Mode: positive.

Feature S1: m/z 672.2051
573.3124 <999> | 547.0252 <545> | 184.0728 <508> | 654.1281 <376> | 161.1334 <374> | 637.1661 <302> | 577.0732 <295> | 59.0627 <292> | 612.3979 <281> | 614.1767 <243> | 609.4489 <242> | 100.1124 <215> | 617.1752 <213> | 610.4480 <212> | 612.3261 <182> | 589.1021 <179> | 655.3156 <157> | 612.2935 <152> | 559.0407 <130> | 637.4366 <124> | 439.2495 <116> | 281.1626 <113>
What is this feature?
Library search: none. No formula scored well. Low-mass fragments fit 161.1334 C12H17+, 100.1124 C6H14N+. RT = 3.9 min

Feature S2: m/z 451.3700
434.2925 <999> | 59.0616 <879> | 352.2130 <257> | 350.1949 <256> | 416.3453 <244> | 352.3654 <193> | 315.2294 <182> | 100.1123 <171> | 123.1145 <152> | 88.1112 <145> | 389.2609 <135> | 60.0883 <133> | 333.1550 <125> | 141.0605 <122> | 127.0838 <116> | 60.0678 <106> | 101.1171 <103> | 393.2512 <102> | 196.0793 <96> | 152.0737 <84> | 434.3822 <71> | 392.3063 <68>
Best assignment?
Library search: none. No formula scored well. Low-mass fragments fit 100.1123 C6H14N+, 88.1112 C5H14N+. RT = 3.3 min

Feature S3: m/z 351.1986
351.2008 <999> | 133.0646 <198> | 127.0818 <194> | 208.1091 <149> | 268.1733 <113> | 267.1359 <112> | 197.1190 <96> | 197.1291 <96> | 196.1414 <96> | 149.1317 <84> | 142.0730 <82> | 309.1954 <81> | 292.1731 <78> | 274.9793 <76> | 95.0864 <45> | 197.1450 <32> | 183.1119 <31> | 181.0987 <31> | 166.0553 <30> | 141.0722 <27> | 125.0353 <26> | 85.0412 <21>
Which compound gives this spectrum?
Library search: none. No formula scored well. Low-mass fragments fit 149.1317 C11H17+, 95.0864 C7H11+. RT = 3.0 min

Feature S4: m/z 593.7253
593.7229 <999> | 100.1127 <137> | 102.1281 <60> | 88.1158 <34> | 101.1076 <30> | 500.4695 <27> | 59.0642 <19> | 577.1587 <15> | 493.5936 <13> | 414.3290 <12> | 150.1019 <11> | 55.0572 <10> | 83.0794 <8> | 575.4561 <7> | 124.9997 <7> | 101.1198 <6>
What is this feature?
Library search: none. No formula scored well. Low-mass fragments fit 150.1019 C8H12N3+, 102.1281 C6H16N+, 101.1076 C5H13N2+, 100.1127 C6H14N+. RT = 5.3 min

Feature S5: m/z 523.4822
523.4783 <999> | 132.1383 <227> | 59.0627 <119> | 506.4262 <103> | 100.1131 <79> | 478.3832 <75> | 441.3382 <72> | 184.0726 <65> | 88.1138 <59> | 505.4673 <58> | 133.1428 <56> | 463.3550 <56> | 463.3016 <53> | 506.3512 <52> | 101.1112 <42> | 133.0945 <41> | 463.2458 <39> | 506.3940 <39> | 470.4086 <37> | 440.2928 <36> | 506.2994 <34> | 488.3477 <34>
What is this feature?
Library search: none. No formula scored well. Low-mass fragments fit 132.1383 C7H18NO+. RT = 4.0 min

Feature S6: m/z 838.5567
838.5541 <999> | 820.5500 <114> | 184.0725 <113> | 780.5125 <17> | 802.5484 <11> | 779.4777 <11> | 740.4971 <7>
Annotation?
Ion formula probably C46H81NO10P+. RT = 3.8 min.
Peak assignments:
- 184.0725 C5H15NO4P+
- 820.5500 C46H79NO9P+ (H2O lost)
- 838.5541 C46H81NO10P+ precursor

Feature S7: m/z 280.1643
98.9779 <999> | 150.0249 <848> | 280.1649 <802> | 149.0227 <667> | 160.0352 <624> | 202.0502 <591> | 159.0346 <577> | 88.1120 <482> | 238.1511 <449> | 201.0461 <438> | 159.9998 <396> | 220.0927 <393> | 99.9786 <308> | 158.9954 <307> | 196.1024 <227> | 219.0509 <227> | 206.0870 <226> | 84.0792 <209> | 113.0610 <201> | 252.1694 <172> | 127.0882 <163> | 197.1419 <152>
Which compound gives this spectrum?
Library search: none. No formula scored well. Precursor loses CO to 252.1694. Low-mass fragments fit 88.1120 C5H14N+. RT = 2.9 min

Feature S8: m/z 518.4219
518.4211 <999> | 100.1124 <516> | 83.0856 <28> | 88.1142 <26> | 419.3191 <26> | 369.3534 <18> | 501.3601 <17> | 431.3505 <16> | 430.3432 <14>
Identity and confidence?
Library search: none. Formula candidates: C32H56NO4+, score 0.39. Low-mass fragments fit 100.1124 C6H14N+, 83.0856 C6H11+. RT = 4.9 min

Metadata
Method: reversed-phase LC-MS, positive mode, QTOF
Run type: pooled QC
Data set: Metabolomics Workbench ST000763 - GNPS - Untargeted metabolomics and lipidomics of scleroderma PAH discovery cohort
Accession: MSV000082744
